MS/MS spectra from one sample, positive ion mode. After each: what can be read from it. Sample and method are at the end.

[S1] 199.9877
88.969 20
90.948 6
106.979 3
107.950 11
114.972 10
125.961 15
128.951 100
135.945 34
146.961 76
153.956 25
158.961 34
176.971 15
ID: Reads as inorganic or metal-containing ion. Eluted at 372 s.

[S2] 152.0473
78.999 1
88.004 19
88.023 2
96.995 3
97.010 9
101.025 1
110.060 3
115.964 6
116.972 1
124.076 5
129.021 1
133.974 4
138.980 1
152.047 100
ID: No confident match or formula. Eluted at 373 s.

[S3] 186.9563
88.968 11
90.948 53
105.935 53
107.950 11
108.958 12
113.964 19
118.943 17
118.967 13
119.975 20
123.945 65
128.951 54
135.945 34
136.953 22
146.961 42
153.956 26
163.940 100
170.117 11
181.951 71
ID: Reads as inorganic or metal-containing ion. Eluted at 375 s.

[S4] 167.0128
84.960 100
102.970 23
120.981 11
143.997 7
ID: Reads as inorganic or metal-containing ion. Eluted at 376 s.

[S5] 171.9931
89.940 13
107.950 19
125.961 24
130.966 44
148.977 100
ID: Reads as inorganic or metal-containing ion. Eluted at 377 s.

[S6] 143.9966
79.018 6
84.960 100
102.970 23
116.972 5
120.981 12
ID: Probably not a sample metabolite as such: calcium adduct ion, CaC3H6NO3+. Eluted at 377 s.

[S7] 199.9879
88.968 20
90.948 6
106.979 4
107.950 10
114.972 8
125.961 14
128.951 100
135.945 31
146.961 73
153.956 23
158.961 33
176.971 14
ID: Reads as inorganic or metal-containing ion. Eluted at 381 s.

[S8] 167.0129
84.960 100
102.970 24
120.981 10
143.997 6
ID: Reads as inorganic or metal-containing ion. Eluted at 384 s.

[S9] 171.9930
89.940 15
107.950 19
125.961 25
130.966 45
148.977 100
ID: Reads as inorganic or metal-containing ion. Eluted at 385 s.

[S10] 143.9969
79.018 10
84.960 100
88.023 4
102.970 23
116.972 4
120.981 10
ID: Probably not a sample metabolite as such: calcium adduct ion, CaC3H6NO3+. Eluted at 386 s.

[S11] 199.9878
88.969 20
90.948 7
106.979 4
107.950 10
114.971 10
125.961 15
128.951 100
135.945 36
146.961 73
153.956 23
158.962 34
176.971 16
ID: Reads as inorganic or metal-containing ion. Eluted at 387 s.

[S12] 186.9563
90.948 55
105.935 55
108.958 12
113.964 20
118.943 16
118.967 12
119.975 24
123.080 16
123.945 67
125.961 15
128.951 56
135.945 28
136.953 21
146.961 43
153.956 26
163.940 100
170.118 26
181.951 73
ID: Reads as inorganic or metal-containing ion. Eluted at 387 s.

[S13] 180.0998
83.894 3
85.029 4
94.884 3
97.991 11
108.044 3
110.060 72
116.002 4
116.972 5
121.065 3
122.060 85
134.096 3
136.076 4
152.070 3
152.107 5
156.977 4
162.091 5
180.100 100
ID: By mass alone: 122.060 C7H8NO+. Eluted at 388 s.

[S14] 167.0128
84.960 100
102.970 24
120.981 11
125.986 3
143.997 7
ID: Reads as inorganic or metal-containing ion. Eluted at 389 s.

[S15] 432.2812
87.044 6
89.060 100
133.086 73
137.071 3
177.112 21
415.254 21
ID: [M+NH4]+ of C18H38O10, probably Nonaethylene glycol, OCCOCCOCCOCCOCCOCCOCCOCCOCCO. Eluted at 390 s.
Peak assignments: m/z 87.044 C4H7O2+ | m/z 89.060 C4H9O2+ (*CCOCCO) | m/z 133.086 C6H13O3+ (*CCOCCOCCO) | m/z 177.112 C8H17O4+ (*CCOCCOCCOCCO) | m/z 415.254 C18H39O10+ loss of NH3
Possible structures for C18H38O10 [M+NH4]+ (probability): 88% Nonaethylene glycol, OCCOCCOCCOCCOCCOCCOCCOCCOCCO | 12% not listed

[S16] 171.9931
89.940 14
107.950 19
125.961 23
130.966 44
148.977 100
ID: Reads as inorganic or metal-containing ion. Eluted at 391 s.

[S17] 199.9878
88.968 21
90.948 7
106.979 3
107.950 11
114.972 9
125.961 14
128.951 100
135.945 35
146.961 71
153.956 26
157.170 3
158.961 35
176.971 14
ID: Reads as inorganic or metal-containing ion. Eluted at 392 s.

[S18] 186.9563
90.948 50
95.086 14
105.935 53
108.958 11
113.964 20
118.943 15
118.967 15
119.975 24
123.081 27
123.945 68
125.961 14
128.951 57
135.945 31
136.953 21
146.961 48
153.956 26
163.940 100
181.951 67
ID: Reads as inorganic or metal-containing ion. Eluted at 392 s.

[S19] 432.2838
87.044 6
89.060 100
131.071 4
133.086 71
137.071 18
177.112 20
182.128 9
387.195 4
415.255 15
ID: By mass alone: 137.071 C7H9N2O+, 133.086 C6H13O3+, 89.060 C4H9O2+, 87.044 C4H7O2+. Eluted at 393 s.

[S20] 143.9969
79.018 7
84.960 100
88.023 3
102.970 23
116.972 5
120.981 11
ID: Probably not a sample metabolite as such: calcium adduct ion, CaC3H6NO3+. Eluted at 393 s.

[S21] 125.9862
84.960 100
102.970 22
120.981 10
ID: Probably not a sample metabolite as such: calcium adduct ion, CaC3H4NO2+. Eluted at 394 s.

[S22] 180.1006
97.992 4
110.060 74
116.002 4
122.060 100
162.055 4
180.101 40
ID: Tentative composition C10H14NO2+. A better scan would help confirm this. Eluted at 395 s.
Peak assignments: m/z 110.060 C6H8NO+ loss of C4H6O | m/z 122.060 C7H8NO+ loss of C3H6O | m/z 180.101 C10H14NO2+ (precursor)

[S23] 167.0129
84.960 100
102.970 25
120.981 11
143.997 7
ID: Reads as inorganic or metal-containing ion. Eluted at 395 s.

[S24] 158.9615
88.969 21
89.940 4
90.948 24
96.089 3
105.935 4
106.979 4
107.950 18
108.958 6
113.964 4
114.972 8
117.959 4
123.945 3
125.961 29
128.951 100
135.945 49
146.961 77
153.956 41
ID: Reads as inorganic or metal-containing ion. Eluted at 395 s.

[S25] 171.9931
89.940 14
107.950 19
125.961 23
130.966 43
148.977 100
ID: Reads as inorganic or metal-containing ion. Eluted at 396 s.
